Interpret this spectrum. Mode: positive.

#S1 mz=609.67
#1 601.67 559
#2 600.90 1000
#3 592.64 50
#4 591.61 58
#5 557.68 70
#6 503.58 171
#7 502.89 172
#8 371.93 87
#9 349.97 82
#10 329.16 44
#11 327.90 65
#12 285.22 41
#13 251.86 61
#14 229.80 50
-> Reads as inorganic or metal-containing ion. Retention time: 48.7 min.

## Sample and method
Source: Natrarchaeobius haloalkaliphilus
MS platform: LTQ XL
Study design: Intact polar lipids of halo(alkali)philic archaea from hypersaline lakes were profiled, one run per strain. The design is a survey of lipid composition across species, with no experimental treatment.
Material: archaeal biomass lipid extract
Setting: hypersaline lake isolate
Study: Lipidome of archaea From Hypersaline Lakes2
Tags: amylolytic natronoarchaea, sulfur-respiring haloarchaea, hypersaline lakes, lipids, archaea
